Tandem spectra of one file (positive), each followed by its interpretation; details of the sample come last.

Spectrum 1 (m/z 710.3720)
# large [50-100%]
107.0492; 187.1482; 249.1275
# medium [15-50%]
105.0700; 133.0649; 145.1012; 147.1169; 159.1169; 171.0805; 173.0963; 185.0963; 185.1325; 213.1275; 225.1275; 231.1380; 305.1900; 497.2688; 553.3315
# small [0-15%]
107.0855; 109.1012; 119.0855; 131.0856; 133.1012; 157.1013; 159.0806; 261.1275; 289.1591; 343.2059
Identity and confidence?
Formula candidates: C40H56NO8S+ 0.46. Small ions: 159.1169 C12H15+, 157.1013 C12H13+, 147.1169 C11H15+, 145.1012 C11H13+, 133.1012 C10H13+, 131.0856 C10H11+, 119.0855 C9H11+, 109.1012 C8H13+, 107.0855 C8H11+, 107.0492 C7H7O+, 105.0700 C8H9+. tR 4.4 min.

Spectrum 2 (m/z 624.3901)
# large [50-100%]
107.0492 [C7H7O+]; 187.1482 [C14H19+]; 249.1276 [C18H17O+]
# medium [15-50%]
105.0699 [C8H9+]; 119.0856 [C9H11+]; 121.0285 [C7H5O2+]; 133.0648 [C9H9O+]; 145.1013 [C11H13+]; 147.1169 [C11H15+]; 157.1013 [C12H13+]; 159.0806 [C11H11O+]; 159.1170 [C12H15+]; 171.0805 [C12H11O+]; 173.1326 [C13H17+]; 185.1327 [C14H17+]; 213.1642 [C16H21+]; 261.1277 [C19H17O+]; 553.3316 [C37H45O4+ (H9NO3 lost)]
# small [0-15%]
121.1012 [C9H13+]; 131.0856 [C10H11+]; 133.1012 [C10H13+]; 173.0962 [C12H13O+]; 191.1066 [C12H15O2+]; 277.1590 [C20H21O+]; 287.1434 [C21H19O+]; 303.1744 [C22H23O+]; 305.1901 [C22H25O+]; 317.1900 [C23H25O+]
Which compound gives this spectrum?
Tentatively Elansolid B1, CC(C=CC(=O)O)=CCC(O)C(C)C(O)C=CC=CC=CC1C(C)=CC2C(C1C(O)c1ccc(O)cc1)C(C)(C)CC2(C)O or a related isomer (C37H50O7, [M+NH4]+). tR 5.5 min.
Chance of each structure for C37H50O7 [M+NH4]+: 0.29 Elansolid B1, CC(C=CC(=O)O)=CCC(O)C(C)C(O)C=CC=CC=CC1C(C)=CC2C(C1C(O)c1ccc(O)cc1)C(C)(C)CC2(C)O; 0.71 other

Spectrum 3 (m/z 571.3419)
# large [50-100%]
107.0493 [C7H7O+]
# medium [15-50%]
105.0699 [C8H9+]; 109.1012 [C8H13+]; 119.0856 [C9H11+]; 121.0648 [C8H9O+]; 121.1012 [C9H13+]; 133.0649 [C9H9O+]; 145.1013 [C11H13+]; 147.0804 [C10H11O+]; 147.1168 [C11H15+]; 157.1018 [C12H13+]; 159.0806 [C11H11O+]; 159.1170 [C12H15+]; 161.0961 [C11H13O+]; 171.0805 [C12H11O+]; 173.0961 [C12H13O+]; 173.1328 [C13H17+]; 185.0964 [C13H13O+]; 185.1326 [C14H17+]; 187.1481 [C14H19+]; 211.1120 [C15H15O+]; 213.1274 [C15H17O+]; 225.1275 [C16H17O+]; 231.1379 [C15H19O2+]; 249.1276 [C18H17O+]; 263.1431 [C19H19O+]; 553.3297; 571.3423 [C37H47O5+ (precursor)]
Identity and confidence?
Tentative composition C37H47O5+. tR 6.2 min.

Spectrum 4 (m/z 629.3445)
# large [50-100%]
629.3453 [C37H50NaO7+ (precursor)]
# medium [15-50%]
611.3347 [C37H48NaO6+ (H2O lost)]
# small [0-15%]
177.0523; 179.0681 [C8H12NaO3+]; 439.2609; 455.2557; 457.2708 [C29H38NaO3+ (C8H12O4 lost)]; 473.2661 [C29H38NaO4+ (C8H12O3 lost)]; 489.2980 [C30H42NaO4+ (C7H8O3 lost)]; 490.3017; 507.3083 [C30H44NaO5+ (C7H6O2 lost)]; 508.3130; 549.3350; 553.3306; 567.3444 [C36H48NaO4+ (CH2O3 lost)]; 593.3226; 594.3269; 612.3382
Annotation?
Tentatively Elansolid B1, CC(C=CC(=O)O)=CCC(O)C(C)C(O)C=CC=CC=CC1C(C)=CC2C(C1C(O)c1ccc(O)cc1)C(C)(C)CC2(C)O or a related isomer (C37H50O7, [M+Na]+). tR 5.5 min.
Chance of each structure for C37H50O7 [M+Na]+: 0.49 Elansolid B1, CC(C=CC(=O)O)=CCC(O)C(C)C(O)C=CC=CC=CC1C(C)=CC2C(C1C(O)c1ccc(O)cc1)C(C)(C)CC2(C)O; 0.51 other

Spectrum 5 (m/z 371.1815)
# large [50-100%]
120.0445 [C7H6NO+]; 194.0813 [C10H12NO3+ (C7H15NO4 lost)]; 234.0763
# medium [15-50%]
212.0919 [C10H14NO4+ (C7H13NO3 lost)]; 213.1236 [C10H17N2O3+ (C7H10O4 lost)]; 216.0658; 308.1132 [C15H18NO6+ (C2H9NO lost)]
# small [0-15%]
115.0391 [C5H7O3+]; 116.0707; 121.0478; 128.1071; 132.1021; 156.1022 [C8H14NO2+]; 169.1336 [C9H17N2O+]; 185.1284 [C9H17N2O2+ (C8H10O5 lost)]; 195.0847; 197.1284; 215.1393 [C10H19N2O3+ (C7H8O4 lost)]; 217.0694; 227.1757 [C12H23N2O2+ (C5H4O5 lost)]; 235.0798; 241.1185 [C11H17N2O4+ (C6H10O3 lost)]; 259.1293; 278.0402; 288.9560; 290.1028 [C15H16NO5+ (C2H11NO2 lost)]; 309.1162; 326.2076
Which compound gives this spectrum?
C17H27N2O7+; most likely C17H23NO7 as [M+NH4]+. No structure assigned. Likely class: Carboxylic acids and derivatives. A better scan would help confirm this. tR 3.1 min.

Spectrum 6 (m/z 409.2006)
# large [50-100%]
133.0649 [C9H9O+]; 355.2635
# medium [15-50%]
105.0701 [C8H9+]; 107.0492 [C7H7O+]; 159.1170 [C12H15+]; 161.0962 [C11H13O+]; 171.0805 [C12H11O+]; 173.0963 [C12H13O+]; 337.2528; 373.2743
# small [0-15%]
119.0856 [C9H11+]; 121.1013 [C9H13+]; 123.0807 [C8H11O+]; 133.1012 [C10H13+]; 137.0599 [C8H9O2+]; 145.1013 [C11H13+]; 147.0805 [C10H11O+]; 159.0807 [C11H11O+]; 161.1327 [C12H17+]; 165.0911 [C10H13O2+]; 173.1325 [C13H17+]; 183.0806 [C13H11O+]; 185.0964 [C13H13O+]; 197.0963 [C14H13O+]; 199.1120 [C14H15O+]; 209.0964 [C15H13O+]; 356.2670; 392.1604
Identity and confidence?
Tentative composition C25H29O5+. tR 5.5 min.

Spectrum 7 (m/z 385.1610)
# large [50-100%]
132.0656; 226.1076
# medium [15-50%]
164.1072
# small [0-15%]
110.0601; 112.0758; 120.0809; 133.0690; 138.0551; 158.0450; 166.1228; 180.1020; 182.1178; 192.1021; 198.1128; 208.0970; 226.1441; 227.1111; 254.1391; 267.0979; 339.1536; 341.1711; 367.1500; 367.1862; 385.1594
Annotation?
Formula candidates: C17H25N2O8+ 0.77. Top candidate: [M+H]+ of C17H24N2O8. If C17H25N2O8+: main product ions: 226.1076 C11H16NO4+, 208.0970 C11H14NO3+, 182.1178 C10H16NO2+, 180.1020 C10H14NO2+, 164.1072 C10H14NO+, 132.0656 C5H10NO3+. tR 3.4 min.

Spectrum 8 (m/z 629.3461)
# large [50-100%]
629.3454 [C37H50NaO7+ (precursor)]
# medium [15-50%]
611.3348 [C37H48NaO6+ (H2O lost)]
# small [0-15%]
105.0699; 119.0856; 123.0417; 123.0806; 177.0523; 179.0681 [C8H12NaO3+]; 185.1327; 187.1485 [C14H19+]; 205.1584; 249.1278; 312.1340; 457.2731; 473.2661; 489.2979; 497.2702; 507.3058; 508.3127; 512.2534; 525.3373; 549.3331; 553.3324; 567.3450 [C36H48NaO4+ (CH2O3 lost)]; 568.3494; 585.3560 [C36H50NaO5+ (CO2 lost)]; 593.3250; 612.3384
Identity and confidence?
Tentatively Elansolid B1, CC(C=CC(=O)O)=CCC(O)C(C)C(O)C=CC=CC=CC1C(C)=CC2C(C1C(O)c1ccc(O)cc1)C(C)(C)CC2(C)O or a related isomer (C37H50O7, [M+Na]+). tR 6.2 min.
Chance of each structure for C37H50O7 [M+Na]+: 0.30 Elansolid B1, CC(C=CC(=O)O)=CCC(O)C(C)C(O)C=CC=CC=CC1C(C)=CC2C(C1C(O)c1ccc(O)cc1)C(C)(C)CC2(C)O; 0.70 other

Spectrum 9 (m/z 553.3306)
# large [50-100%]
107.0492 [C7H7O+]; 187.1482 [C14H19+]; 553.3315 [C37H45O4+ (precursor)]
# medium [15-50%]
105.0700 [C8H9+]; 145.1013 [C11H13+]; 147.1168 [C11H15+]; 159.1170 [C12H15+]; 173.1326 [C13H17+]; 185.1327 [C14H17+]; 191.1067 [C12H15O2+]; 235.1118 [C17H15O+]; 249.1277 [C18H17O+]; 261.1277 [C19H17O+]; 277.1593 [C20H21O+]; 287.1434 [C21H19O+]; 289.1587 [C21H21O+]; 291.1742 [C21H23O+]; 303.1742 [C22H23O+]; 305.1900 [C22H25O+]; 317.1901 [C23H25O+]; 343.2058 [C25H27O+]; 497.2688 [C33H37O4+ (C4H8 lost)]
# small [0-15%]
133.0649 [C9H9O+]; 175.1120 [C12H15O+]; 273.1275 [C20H17O+]; 304.1817 [C22H24O+•]; 345.2211 [C25H29O+]; 535.3204 [C37H43O3+ (H2O lost)]
Which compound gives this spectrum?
Tentative composition C37H45O4+. Another ion of the same compound would help confirm this. tR 5.5 min.

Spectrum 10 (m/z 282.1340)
# large [50-100%]
192.1384 [C12H18NO+ (C2H2O4 lost)]
# medium [15-50%]
236.1283 [C13H18NO3+ (CH2O2 lost)]
# small [0-15%]
108.0808 [C7H10N+ (C7H10O5 lost)]; 152.0708 [C8H10NO2+ (C6H10O3 lost)]; 174.1279 [C12H16N+ (C2H4O5 lost)]; 190.1228; 193.1418; 200.1071 [C13H14NO+ (CH6O4 lost)]; 201.1104; 218.1178 [C13H16NO2+ (CH2O2 + H2O lost)]; 237.1319
What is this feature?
Tentative composition C14H20NO5+. tR 3.1 min.

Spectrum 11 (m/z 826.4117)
# large [50-100%]
377.1826
# medium [15-50%]
136.0756 [C8H10NO+]; 186.1238 [C8H16N3O2+]; 214.1190 [C9H16N3O3+]; 263.1396 [C14H19N2O3+]; 278.1138 [C13H16N3O4+]; 285.1560 [C12H21N4O4+]; 403.1969; 448.2203; 448.2520
# small [0-15%]
108.0522; 120.0810 [C8H10N+]; 186.0870 [C7H12N3O3+]; 235.1443 [C13H19N2O2+]; 280.1299; 286.1399 [C12H20N3O5+]; 295.1419 [C16H20N2NaO2+]; 332.1606; 334.1395; 339.2028 [C16H27N4O4+]; 378.1855; 431.1932; 431.2289; 476.2501 [C23H34N5O6+]; 502.2668; 511.1059; 805.8131; 814.9346
Annotation?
Tentative composition C42H57N7NaO9+. tR 3.1 min.
Chance of each structure for C42H57N7O9 [M+Na]+: 0.44 CC=C1NC(=O)C(C)NC(=O)C(C(C)C)NC(=O)C(NC(=O)C(Cc2ccccc2)NC(=O)C(CC(C)C)NC(=O)C(Cc2ccccc2)NC(C)=O)C(C)OC1=O; 0.56 other

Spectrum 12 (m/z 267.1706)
# large [50-100%]
120.0809 [C8H10N+ (C6H13NO3 lost)]; 166.0864 [C9H12NO2+ (C5H11NO lost)]
# medium [15-50%]
176.1072 [C11H14NO+ (C3H9NO2 lost)]; 222.1129 [C12H16NO3+ (C2H7N lost)]
# small [0-15%]
109.0650; 113.9638; 120.0445 [C7H6NO+ (C7H17NO2 lost)]; 121.0841; 123.0804 [C8H11O+ (C6H12N2O2 lost)]; 138.0551 [C7H8NO2+ (C7H15NO lost)]; 154.0612; 162.0551; 167.0898; 169.0858; 177.1107; 180.0656 [C9H10NO3+ (C5H13N lost)]; 193.0845; 204.1020 [C12H14NO2+ (C2H9NO lost)]; 209.0791; 209.1174; 221.1284; 222.0586; 222.1238; 223.1162; 227.1398; 227.1757; 249.1026; 254.0118
Which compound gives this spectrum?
[M+NH4]+ of C14H19NO3; probably 2-pentanamido-3-phenylpropanoic acid, CCCCC(=O)NC(Cc1ccccc1)C(=O)O or a near isomer. Likely class: Carboxylic acids and derivatives. tR 3.2 min.
Chance of each structure for C14H19NO3 [M+NH4]+: 0.42 2-pentanamido-3-phenylpropanoic acid, CCCCC(=O)NC(Cc1ccccc1)C(=O)O; 0.07 isovalerylphenylalanine*, CC(C)CC(=O)NC(Cc1ccccc1)C(=O)O; 0.04 2-methylbutyrylphenylalanine, CCC(C)C(=O)NC(Cc1ccccc1)C(=O)O; 0.47 other

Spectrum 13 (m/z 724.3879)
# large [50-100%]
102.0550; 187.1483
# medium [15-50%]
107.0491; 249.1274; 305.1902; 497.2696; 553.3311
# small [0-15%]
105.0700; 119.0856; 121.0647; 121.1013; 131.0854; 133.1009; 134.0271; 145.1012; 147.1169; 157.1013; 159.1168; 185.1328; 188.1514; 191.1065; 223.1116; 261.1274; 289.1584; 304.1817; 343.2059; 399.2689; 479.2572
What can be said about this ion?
Small ions: 159.1168 C12H15+, 157.1013 C12H13+, 147.1169 C11H15+, 145.1012 C11H13+, 133.1009 C10H13+, 131.0854 C10H11+, 121.1013 C9H13+, 119.0856 C9H11+, 107.0491 C7H7O+, 105.0700 C8H9+, 102.0550 C4H8NO2+. tR 4.7 min.

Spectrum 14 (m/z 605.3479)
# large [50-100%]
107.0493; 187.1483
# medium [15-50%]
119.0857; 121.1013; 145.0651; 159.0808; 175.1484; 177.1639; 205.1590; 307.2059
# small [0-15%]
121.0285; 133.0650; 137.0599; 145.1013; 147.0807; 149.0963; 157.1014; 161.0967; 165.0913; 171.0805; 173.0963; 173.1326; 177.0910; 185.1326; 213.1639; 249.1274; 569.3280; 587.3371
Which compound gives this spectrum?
Formula candidates: C37H49O7+ 0.87. Top candidate: [M+H]+ of C37H48O7. If C37H49O7+: peaks explained: 587.3371 C37H47O6+, 569.3280 C37H45O5+, 307.2059 C22H27O+, 249.1274 C18H17O+, 213.1639 C16H21+, 205.1590 C14H21O+, 187.1483 C14H19+, 185.1326 C14H17+, 177.1639 C13H21+, 177.0910 C11H13O2+, 175.1484 C13H19+, 173.1326 C13H17+, 173.0963 C12H13O+, 171.0805 C12H11O+, 165.0913 C10H13O2+, 161.0967 C11H13O+, 159.0808 C11H11O+, 157.1014 C12H13+, 149.0963 C10H13O+, 147.0807 C10H11O+, 145.1013 C11H13+, 145.0651 C10H9O+, 137.0599 C8H9O2+, 133.0650 C9H9O+, 121.1013 C9H13+, 121.0285 C7H5O2+, 119.0857 C9H11+, 107.0493 C7H7O+. Neutral losses: H2O to 587.3371, 2 H2O to 569.3280. tR 5.2 min.

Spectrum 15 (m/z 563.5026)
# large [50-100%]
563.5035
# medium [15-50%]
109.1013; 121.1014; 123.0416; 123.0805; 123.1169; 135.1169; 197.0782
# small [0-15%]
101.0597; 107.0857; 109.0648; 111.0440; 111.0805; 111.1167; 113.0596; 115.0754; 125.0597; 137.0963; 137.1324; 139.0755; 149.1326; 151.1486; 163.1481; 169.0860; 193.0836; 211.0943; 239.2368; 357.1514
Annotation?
Formula candidates: C36H67O4+ 0.59. If C36H67O4+: assigned ions: 239.2368 C16H31O+, 169.0860 C9H13O3+, 163.1481 C12H19+, 151.1486 C11H19+, 149.1326 C11H17+, 139.0755 C8H11O2+, 137.1324 C10H17+, 137.0963 C9H13O+, 135.1169 C10H15+, 125.0597 C7H9O2+, 123.1169 C9H15+, 123.0805 C8H11O+, 121.1014 C9H13+, 115.0754 C6H11O2+, 113.0596 C6H9O2+, 111.1167 C8H15+, 111.0805 C7H11O+, 111.0440 C6H7O2+, 109.1013 C8H13+, 109.0648 C7H9O+, 107.0857 C8H11+, 101.0597 C5H9O2+. tR 8.3 min.

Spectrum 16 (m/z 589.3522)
# large [50-100%]
107.0492 [C7H7O+]; 187.1482 [C14H19+]; 249.1275 [C18H17O+]
# medium [15-50%]
105.0700 [C8H9+]; 109.1013 [C8H13+]; 119.0857 [C9H11+]; 121.0285 [C7H5O2+]; 121.0647 [C8H9O+]; 121.1012 [C9H13+]; 133.0648 [C9H9O+]; 133.1012 [C10H13+]; 145.1013 [C11H13+]; 147.0805 [C10H11O+]; 147.1169 [C11H15+]; 157.1014 [C12H13+]; 159.0806 [C11H11O+]; 159.1169 [C12H15+]; 171.0805 [C12H11O+]; 173.0963 [C12H13O+]; 173.1326 [C13H17+]; 185.0962 [C13H13O+]; 185.1326 [C14H17+]; 211.1115 [C15H15O+]; 213.1275 [C15H17O+]; 225.1277 [C16H17O+]; 279.1744 [C20H23O+]; 305.1902 [C22H25O+]; 553.3303 [C37H45O4+ (2 H2O lost)]
What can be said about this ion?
C37H49O6+; most likely C37H48O6 as [M+H]+. No structure assigned. tR 5.5 min.
Chance of each structure for C37H48O6 [M+H]+: 0.14 Elansolid A, CC1=CCC(O)C(C)C(O)C=CC=CC=CC2C(C)=CC3C(C2C(c2ccc(O)cc2)OC(=O)C=C1)C(C)(C)CC3(C)O; 0.07 Elansolid D, CC(C=CC(=O)O)=CCC(O)C(C)C=CC=CC=CC1OC(c2ccc(O)cc2)C2C1C(C)=CC1C2C(C)(C)CC1(C)O; 0.79 other

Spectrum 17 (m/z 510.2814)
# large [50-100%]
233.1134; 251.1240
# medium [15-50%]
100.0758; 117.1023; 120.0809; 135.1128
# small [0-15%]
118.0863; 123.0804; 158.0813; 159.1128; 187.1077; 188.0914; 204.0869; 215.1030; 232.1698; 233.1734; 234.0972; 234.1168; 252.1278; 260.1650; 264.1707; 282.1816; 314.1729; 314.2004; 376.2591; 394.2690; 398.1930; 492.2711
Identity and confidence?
Formula candidates: C25H40N3O8+ 0.60. Top candidate: [M+H]+ of C25H39N3O8. If C25H40N3O8+: peaks explained: 376.2591 C21H34N3O3+, 264.1707 C14H22N3O2+, 260.1650 C16H22NO2+, 251.1240 C9H19N2O6+, 233.1134 C9H17N2O5+, 232.1698 C15H22NO+, 215.1030 C9H15N2O4+, 204.0869 C8H14NO5+, 159.1128 C7H15N2O2+, 135.1128 C5H15N2O2+, 120.0809 C8H10N+, 117.1023 C5H13N2O+, 100.0758 C5H10NO+. tR 4.7 min.

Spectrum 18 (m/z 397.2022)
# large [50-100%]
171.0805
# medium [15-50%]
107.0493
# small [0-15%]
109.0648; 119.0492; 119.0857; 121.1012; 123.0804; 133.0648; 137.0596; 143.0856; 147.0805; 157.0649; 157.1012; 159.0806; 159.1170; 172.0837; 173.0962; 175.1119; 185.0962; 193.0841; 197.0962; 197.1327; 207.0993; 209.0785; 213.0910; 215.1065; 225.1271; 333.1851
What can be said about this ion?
Formula candidates: C24H29O5+ 0.13. Small ions: 159.1170 C12H15+, 121.1012 C9H13+, 107.0493 C7H7O+. tR 5.5 min.

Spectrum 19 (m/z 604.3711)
# large [50-100%]
229.1549 [C11H21N2O3+]
# medium [15-50%]
213.1598 [C11H21N2O2+]; 392.2182 [C20H30N3O5+]
# small [0-15%]
132.1021; 136.0758 [C8H10NO+]; 183.1495; 185.1649 [C10H21N2O+]; 230.1586; 233.1286 [C13H17N2O2+]; 261.1234 [C14H17N2O3+]; 331.2014; 376.2238; 393.2215
Annotation?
C31H50N5O7+; most likely C31H49N5O7 as [M+H]+. No structure assigned. tR 3.3 min.
Chance of each structure for C31H49N5O7 [M+H]+: 0.11 CCC(C)C(NC(=O)C1CCCN1C(=O)C(Cc1ccc(O)cc1)NC(=O)C(CC(C)C)NC(=O)C(N)C(C)C)C(=O)O (in silico); 0.03 CCC(C)C(NC(=O)C1CCCN1C(=O)C(NC(=O)C(Cc1ccc(O)cc1)NC(=O)C(N)CC(C)C)C(C)C)C(=O)O (in silico); 0.86 other

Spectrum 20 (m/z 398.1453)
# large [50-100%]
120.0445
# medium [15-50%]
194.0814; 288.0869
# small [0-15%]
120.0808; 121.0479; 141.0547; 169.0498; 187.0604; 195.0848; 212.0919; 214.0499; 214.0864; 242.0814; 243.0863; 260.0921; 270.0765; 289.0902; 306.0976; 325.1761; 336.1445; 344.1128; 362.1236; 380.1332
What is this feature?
Formula candidates: C18H24NO9+ 0.82. If C18H24NO9+: fragments: 306.0976 C15H16NO6+, 288.0869 C15H14NO5+, 214.0499 C12H8NO3+, 212.0919 C10H14NO4+, 194.0814 C10H12NO3+, 169.0498 C8H9O4+, 120.0445 C7H6NO+. tR 3.2 min.

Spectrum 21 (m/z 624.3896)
# large [50-100%]
187.1482 [C14H19+]; 249.1276 [C18H17O+]
# medium [15-50%]
107.0492 [C7H7O+]; 119.0856 [C9H11+]; 145.1012 [C11H13+]; 147.1169 [C11H15+]; 185.1326 [C14H17+]; 553.3313 [C37H45O4+ (H9NO3 lost)]
# small [0-15%]
105.0699 [C8H9+]; 121.1011 [C9H13+]; 131.0856 [C10H11+]; 133.0647 [C9H9O+]; 133.1013 [C10H13+]; 157.1013 [C12H13+]; 159.0806 [C11H11O+]; 159.1169 [C12H15+]; 173.1327 [C13H17+]; 175.1483 [C13H19+]; 183.1169 [C14H15+]; 188.1515; 189.0911 [C12H13O2+]; 201.1273 [C14H17O+]; 205.1588 [C14H21O+]; 231.1380 [C15H19O2+]; 261.1276 [C19H17O+]; 287.1432 [C21H19O+]; 305.1901 [C22H25O+]; 497.2687
Which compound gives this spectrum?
Tentatively Elansolid B1, CC(C=CC(=O)O)=CCC(O)C(C)C(O)C=CC=CC=CC1C(C)=CC2C(C1C(O)c1ccc(O)cc1)C(C)(C)CC2(C)O or a related isomer (C37H50O7, [M+NH4]+). tR 6.2 min.
Chance of each structure for C37H50O7 [M+NH4]+: 0.25 Elansolid B1, CC(C=CC(=O)O)=CCC(O)C(C)C(O)C=CC=CC=CC1C(C)=CC2C(C1C(O)c1ccc(O)cc1)C(C)(C)CC2(C)O; 0.75 other

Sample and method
Organism: Chitinophaga sp. YR627
Instrument: Q Exactive
This injection: medium: R2A; extract: methanol-water (1:1); strain: Chitinophaga sp. YR627; material: culture supernatant; method: C18 reverse phase, positive mode, Q Exactive
Title: Populus trees 153 microbial isolates
MassIVE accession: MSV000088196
